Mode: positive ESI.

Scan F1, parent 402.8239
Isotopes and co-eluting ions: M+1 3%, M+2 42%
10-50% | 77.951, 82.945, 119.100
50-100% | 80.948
Reads as inorganic or metal-containing ion. Retention 8.5 min. CE 50.

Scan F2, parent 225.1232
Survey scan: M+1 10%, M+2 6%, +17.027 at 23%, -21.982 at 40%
10-50% | 58.065 [C3H8N+ loss of C8H9NO3], 149.056, 197.092 [C9H13N2O3+ loss of C2H4]
50-100% | 84.044 [C4H6NO+ loss of C7H11NO2], 86.096 [C5H12N+ loss of C6H5NO3]
Best ion formula, uncertain: C11H17N2O3+. Retention 8.5 min. CE 50.

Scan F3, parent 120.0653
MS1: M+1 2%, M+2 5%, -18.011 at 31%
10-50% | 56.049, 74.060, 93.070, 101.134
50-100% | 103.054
The ion is C4H10NO3+. Retention 8.6 min. CE 50.

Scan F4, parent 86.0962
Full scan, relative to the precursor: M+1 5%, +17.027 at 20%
0-10% | 41.039 [C3H5+ loss of C2H7N], 43.054 [C3H7+ loss of C2H5N]
10-50% | 44.049 [C2H6N+ loss of C3H6], 69.070 [C5H9+ loss of NH3]
50-100% | 86.096 [C5H12N+ precursor]
Ion C5H12N+, likely [M+H]+ of C5H11N; structure open. Retention 8.5 min. CE 50.
Structure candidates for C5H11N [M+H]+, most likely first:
pentan-2-imine, CCCC(C)=N (14%)
2-methylbutan-1-imine, CCC(C)C=N (3%)
other (83%)

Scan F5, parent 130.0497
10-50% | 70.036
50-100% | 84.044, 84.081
Ion C5H8NO3+, likely [M+H]+ of C5H7NO3; structure open. The spectrum may be mixed. Retention 8.6 min. CE 50.

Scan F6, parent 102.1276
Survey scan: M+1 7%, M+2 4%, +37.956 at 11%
10-50% | 48.072, 59.982
50-100% | 58.065 [C3H8N+ loss of C3H8], 86.097 [C5H12N+ loss of CH4]
Ion C6H16N+, likely [M+H]+ of C6H15N; structure open. Retention 8.6 min. CE 50.
Structure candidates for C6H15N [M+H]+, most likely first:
1,3-Dimethylbutylamine, CC(C)CC(C)N (26%)
Triethylamine, CCN(CC)CC (14%)
N,N-dimethylbutylamine, CCCCN(C)C (8%)
other (52%)

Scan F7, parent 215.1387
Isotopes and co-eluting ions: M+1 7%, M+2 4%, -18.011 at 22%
0-10% | 52.032, 58.951, 124.982, 176.143
50-100% | 70.065 [C4H8N+ loss of C6H11NO3]
Best ion formula, uncertain: C10H19N2O3+. Retention 8.5 min. CE 50.

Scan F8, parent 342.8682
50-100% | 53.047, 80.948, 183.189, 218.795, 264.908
Reads as inorganic or metal-containing ion. Retention 8.5 min. CE 50.

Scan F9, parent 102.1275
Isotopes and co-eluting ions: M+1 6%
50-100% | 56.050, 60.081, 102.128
The ion is C6H16N+. A better scan would help confirm this. Retention 8.5 min. CE 50.

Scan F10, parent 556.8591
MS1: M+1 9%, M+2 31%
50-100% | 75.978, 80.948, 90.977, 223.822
Reads as inorganic or metal-containing ion. Retention 8.6 min. CE 50.

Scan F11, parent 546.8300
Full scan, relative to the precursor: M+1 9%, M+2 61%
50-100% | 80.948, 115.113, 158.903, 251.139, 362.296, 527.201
Reads as inorganic or metal-containing ion. A better scan would help confirm this. Retention 8.5 min. CE 50.

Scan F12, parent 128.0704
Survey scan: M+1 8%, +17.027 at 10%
10-50% | 55.054 [C4H7+ loss of C2H3NO2], 70.065 [C4H8N+ loss of C2H2O2], 100.076 [C5H10NO+ loss of CO], 107.932
50-100% | 82.065 [C5H8N+ loss of CH2O2], 128.070 [C6H10NO2+ precursor]
Ion C6H10NO2+, likely [M+H]+ of C6H9NO2; structure open. Retention 8.5 min. CE 50.

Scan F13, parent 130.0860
10-50% | 130.087 [C6H12NO2+ precursor]
50-100% | 84.044 [C4H6NO+ loss of C2H6O], 84.081 [C5H10N+ loss of CH2O2]
[M+H]+ of C6H11NO2; best candidate, uncertain: Pipecolic acid, O=C(O)C1CCCCN1. Class: Carboxylic acids and derivatives. The spectrum may be mixed. Retention 8.6 min. CE 50.
Structure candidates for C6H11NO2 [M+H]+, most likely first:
Pipecolic acid, O=C(O)C1CCCCN1 (70%)
other (30%)

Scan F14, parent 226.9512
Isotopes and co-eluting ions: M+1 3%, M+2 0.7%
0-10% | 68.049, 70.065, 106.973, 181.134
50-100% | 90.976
Likely salt cluster ion: C3H3O6Na4+. A better scan would help confirm this. Retention 8.6 min. CE 50.

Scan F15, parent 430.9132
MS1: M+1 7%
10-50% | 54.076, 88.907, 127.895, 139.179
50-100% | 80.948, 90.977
Reads as inorganic or metal-containing ion. Retention 8.5 min. CE 50.

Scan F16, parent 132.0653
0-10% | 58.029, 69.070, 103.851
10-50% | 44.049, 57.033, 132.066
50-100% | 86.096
The ion is C5H10NO3+. Much of the strong signal is not assigned to this ion. The spectrum may be mixed. Retention 8.5 min. CE 50.

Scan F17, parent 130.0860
0-10% | 43.072
10-50% | 85.084, 130.087 [C6H12NO2+ precursor]
50-100% | 84.044 [C4H6NO+ loss of C2H6O], 84.081 [C5H10N+ loss of CH2O2]
[M+H]+ of C6H11NO2; best candidate, uncertain: Pipecolic acid, O=C(O)C1CCCCN1. Class: Carboxylic acids and derivatives. The spectrum may be mixed. Retention 8.5 min. CE 50.
Structure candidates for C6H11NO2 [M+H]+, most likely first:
Pipecolic acid, O=C(O)C1CCCCN1 (70%)
other (30%)

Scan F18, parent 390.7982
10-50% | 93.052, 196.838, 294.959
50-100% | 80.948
Reads as inorganic or metal-containing ion. Retention 8.5 min. CE 50.

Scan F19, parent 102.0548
10-50% | 61.970
50-100% | 43.054 [C3H7+ loss of CHNO2], 56.050 [C3H6N+ loss of CH2O2], 60.081
Ion C4H8NO2+, likely [M+H]+ of C4H7NO2; structure open. The spectrum may be mixed. Retention 8.6 min. CE 50.

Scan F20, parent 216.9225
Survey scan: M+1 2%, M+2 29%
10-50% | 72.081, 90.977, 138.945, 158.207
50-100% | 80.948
Likely salt cluster ion: C2O2ClF3Na3+. Retention 8.6 min. CE 50.

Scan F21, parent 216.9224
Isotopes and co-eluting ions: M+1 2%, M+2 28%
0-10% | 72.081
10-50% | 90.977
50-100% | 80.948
Likely salt cluster ion: C2O2ClF3Na3+. Retention 8.5 min. CE 50.

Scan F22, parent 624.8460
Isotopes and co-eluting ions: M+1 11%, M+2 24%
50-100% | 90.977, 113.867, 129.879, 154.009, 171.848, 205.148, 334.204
Reads as inorganic or metal-containing ion. A better scan would help confirm this. Retention 8.5 min. CE 50.

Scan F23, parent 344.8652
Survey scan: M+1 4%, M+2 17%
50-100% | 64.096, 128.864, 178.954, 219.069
Reads as inorganic or metal-containing ion. A better scan would help confirm this. Retention 8.5 min. CE 50.

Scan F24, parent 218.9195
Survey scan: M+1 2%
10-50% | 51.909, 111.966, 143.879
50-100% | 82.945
Reads as inorganic or metal-containing ion. Retention 8.6 min. CE 50.

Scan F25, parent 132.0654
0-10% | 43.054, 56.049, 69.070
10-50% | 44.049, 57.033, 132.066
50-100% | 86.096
The ion is C5H10NO3+. Much of the strong signal is not assigned to this ion. The spectrum may be mixed. Retention 8.6 min. CE 50.

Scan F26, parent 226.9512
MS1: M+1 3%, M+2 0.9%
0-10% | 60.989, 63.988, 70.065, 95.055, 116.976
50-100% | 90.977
Reads as inorganic or metal-containing ion. Retention 8.5 min. CE 50.

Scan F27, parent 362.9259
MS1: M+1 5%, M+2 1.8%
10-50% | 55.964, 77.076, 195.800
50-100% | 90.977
Reads as inorganic or metal-containing ion. Retention 8.6 min. CE 50.

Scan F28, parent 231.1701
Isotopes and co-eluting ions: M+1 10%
10-50% | 55.054 [C4H7+ loss of C7H16N2O3], 182.129
50-100% | 72.081 [C4H10N+ loss of C7H13NO3], 86.096 [C5H12N+ loss of C6H11NO3]
Tentatively ValylIsoleucine, CCC(C)C(NC(=O)C(N)C(C)C)C(=O)O or a related isomer (C11H22N2O3, [M+H]+). Retention 8.5 min. CE 50.

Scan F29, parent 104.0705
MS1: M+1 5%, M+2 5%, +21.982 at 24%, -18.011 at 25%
10-50% | 48.071, 58.065 [C3H8N+ loss of CH2O2]
50-100% | 56.049 [C3H6N+ loss of CH4O2], 61.011
Ion C4H10NO2+, likely [M+H]+ of C4H9NO2; structure open. Retention 8.6 min. CE 50.
Structure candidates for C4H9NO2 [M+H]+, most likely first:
(3-aminooxetan-3-yl)methanol, NC1(CO)COC1 (11%)
other (89%)

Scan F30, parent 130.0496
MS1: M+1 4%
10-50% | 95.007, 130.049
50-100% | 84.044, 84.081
Ion C5H8NO3+, likely [M+H]+ of C5H7NO3; structure open. Retention 8.5 min. CE 50.

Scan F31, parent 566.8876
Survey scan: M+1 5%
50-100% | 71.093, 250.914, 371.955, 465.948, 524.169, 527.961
Reads as inorganic or metal-containing ion. Retention 8.6 min. CE 50.

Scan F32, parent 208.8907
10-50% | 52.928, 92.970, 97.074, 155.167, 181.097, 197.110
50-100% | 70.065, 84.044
Reads as inorganic or metal-containing ion. A better scan would help confirm this. The spectrum may be mixed. Retention 8.5 min. CE 50.

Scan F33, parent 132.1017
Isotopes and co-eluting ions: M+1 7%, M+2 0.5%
0-10% | 56.050 [C3H6N+ loss of C3H8O2], 69.070 [C5H9+ loss of CH5NO2], 97.024
10-50% | 44.049 [C2H6N+ loss of C4H8O2], 57.034 [C3H5O+ loss of C3H9NO]
50-100% | 86.096 [C5H12N+ loss of CH2O2]
[M+H]+ of C6H13NO2; probably Leucine, CC(C)CC(N)C(=O)O or a near isomer. Retention 8.6 min. CE 50.
Structure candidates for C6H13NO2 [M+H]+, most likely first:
Leucine, CC(C)CC(N)C(=O)O (83%)
other (17%)

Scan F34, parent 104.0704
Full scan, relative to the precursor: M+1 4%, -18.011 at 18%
10-50% | 60.081 [C3H10N+ loss of CO2]
50-100% | 56.049 [C3H6N+ loss of CH4O2], 58.065 [C3H8N+ loss of CH2O2], 61.011
Ion C4H10NO2+, likely [M+H]+ of C4H9NO2; structure open. Retention 8.5 min. CE 50.
Structure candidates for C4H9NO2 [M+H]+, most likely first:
(3-aminooxetan-3-yl)methanol, NC1(CO)COC1 (11%)
other (89%)

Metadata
Instrument: Thermo Orbitrap Exploris 240
Run type: blank
Run details: material: Bacterial cells
Dataset: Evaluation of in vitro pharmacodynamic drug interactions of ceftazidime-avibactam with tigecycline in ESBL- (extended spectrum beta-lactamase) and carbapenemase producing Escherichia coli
